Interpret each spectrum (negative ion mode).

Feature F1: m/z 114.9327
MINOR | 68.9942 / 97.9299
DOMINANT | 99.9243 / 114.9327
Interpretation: Likely inorganic or metal-containing ion. A better scan would help confirm this. (p = 0.78). Elutes at 969 s. Collision energy 21.5.

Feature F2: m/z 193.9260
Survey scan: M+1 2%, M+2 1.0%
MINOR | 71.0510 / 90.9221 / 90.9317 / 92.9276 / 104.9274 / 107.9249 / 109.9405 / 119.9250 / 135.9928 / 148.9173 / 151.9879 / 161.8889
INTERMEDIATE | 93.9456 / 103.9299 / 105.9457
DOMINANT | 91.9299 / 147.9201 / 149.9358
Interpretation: Likely inorganic or metal-containing ion. (p = 0.80). Elutes at 969 s. Collision energy 21.5.

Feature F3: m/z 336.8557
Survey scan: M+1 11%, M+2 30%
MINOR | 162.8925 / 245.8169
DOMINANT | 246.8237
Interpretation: Likely inorganic or metal-containing ion. (p = 0.80). Elutes at 969 s. Collision energy 21.5.

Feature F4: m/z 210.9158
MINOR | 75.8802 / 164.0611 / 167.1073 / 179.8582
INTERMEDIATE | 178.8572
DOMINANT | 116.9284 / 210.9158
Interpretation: Likely inorganic or metal-containing ion. (p = 0.80). Elutes at 970 s. Collision energy 21.5.

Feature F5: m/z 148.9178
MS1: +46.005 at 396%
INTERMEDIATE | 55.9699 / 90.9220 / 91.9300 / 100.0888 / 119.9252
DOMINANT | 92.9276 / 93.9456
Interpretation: Likely inorganic or metal-containing ion. (p = 0.80). Elutes at 970 s. Collision energy 21.5.

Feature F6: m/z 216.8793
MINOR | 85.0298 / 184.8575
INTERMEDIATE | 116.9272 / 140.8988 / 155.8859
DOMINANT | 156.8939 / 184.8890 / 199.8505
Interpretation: Likely inorganic or metal-containing ion. (p = 0.80) The spectrum may be mixed. Elutes at 971 s. Collision energy 21.5.

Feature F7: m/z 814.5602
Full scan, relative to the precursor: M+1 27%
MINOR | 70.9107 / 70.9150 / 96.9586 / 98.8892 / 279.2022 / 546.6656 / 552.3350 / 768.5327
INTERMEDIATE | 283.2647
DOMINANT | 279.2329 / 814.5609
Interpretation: Best ion formula, uncertain: C42H82NNaO10P-. Another ion of the same compound would help confirm this. (p = 0.85). Elutes at 971 s. Collision energy 21.5.
Peaks:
814.5609: C42H82NNaO10P- (precursor)
283.2647: C18H35O2-
279.2329: C18H31O2-

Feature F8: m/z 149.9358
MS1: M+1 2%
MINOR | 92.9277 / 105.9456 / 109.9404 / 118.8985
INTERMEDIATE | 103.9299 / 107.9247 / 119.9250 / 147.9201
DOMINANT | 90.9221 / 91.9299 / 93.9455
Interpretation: Likely inorganic or metal-containing ion. (p = 0.80). Elutes at 972 s. Collision energy 21.5.

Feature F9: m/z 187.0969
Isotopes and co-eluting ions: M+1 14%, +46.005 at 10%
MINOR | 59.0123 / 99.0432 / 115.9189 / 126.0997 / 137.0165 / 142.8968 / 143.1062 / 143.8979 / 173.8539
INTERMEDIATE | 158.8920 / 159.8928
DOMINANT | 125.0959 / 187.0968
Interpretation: Likely inorganic or metal-containing ion. A better scan would help confirm this. (p = 0.78). Elutes at 973 s. Collision energy 21.5.

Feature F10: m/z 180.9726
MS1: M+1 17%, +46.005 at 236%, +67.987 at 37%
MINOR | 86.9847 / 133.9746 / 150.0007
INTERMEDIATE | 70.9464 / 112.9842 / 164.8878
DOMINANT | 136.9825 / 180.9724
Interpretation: Likely inorganic or metal-containing ion. (p = 0.80). Elutes at 976 s. Collision energy 21.5.

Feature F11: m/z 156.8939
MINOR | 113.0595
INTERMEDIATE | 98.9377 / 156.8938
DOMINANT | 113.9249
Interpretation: Likely inorganic or metal-containing ion. (p = 0.80) The spectrum may be mixed. Elutes at 976 s. Collision energy 21.5.

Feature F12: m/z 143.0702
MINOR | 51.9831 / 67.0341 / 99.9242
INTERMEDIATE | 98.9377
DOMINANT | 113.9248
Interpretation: Likely inorganic or metal-containing ion. (p = 0.80) The spectrum may be mixed. Elutes at 976 s. Collision energy 21.5.

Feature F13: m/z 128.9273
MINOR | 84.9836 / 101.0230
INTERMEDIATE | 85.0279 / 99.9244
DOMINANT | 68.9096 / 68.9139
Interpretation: Likely inorganic or metal-containing ion. (p = 0.80) The spectrum may be mixed. Elutes at 977 s. Collision energy 21.5.

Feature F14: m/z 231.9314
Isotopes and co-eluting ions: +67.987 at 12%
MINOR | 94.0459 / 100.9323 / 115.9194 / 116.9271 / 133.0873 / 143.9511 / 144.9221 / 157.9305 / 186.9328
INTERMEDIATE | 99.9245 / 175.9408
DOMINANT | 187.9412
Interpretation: Likely inorganic or metal-containing ion. (p = 0.80). Elutes at 977 s. Collision energy 21.5.

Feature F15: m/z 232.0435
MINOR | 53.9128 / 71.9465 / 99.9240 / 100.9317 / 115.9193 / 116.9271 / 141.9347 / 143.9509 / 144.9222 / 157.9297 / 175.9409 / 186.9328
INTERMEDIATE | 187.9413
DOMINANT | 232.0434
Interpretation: Likely inorganic or metal-containing ion. (p = 0.80) The spectrum may be mixed. Elutes at 978 s. Collision energy 21.5.

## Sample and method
Organism: Solanum lycopersicum
MS platform: Thermo Q Exactive Plus Orbitrap
Sample: method: C30 reversed phase, negative mode; strain: Moneymaker; treatment: control (no waterlogging); extract: isopropanol/chloroform/methanol lipid extraction; material: roots; chromatography: Reversed phase; Thermo Accucore C30 (150 x 2.1mm,2.6um)
Project: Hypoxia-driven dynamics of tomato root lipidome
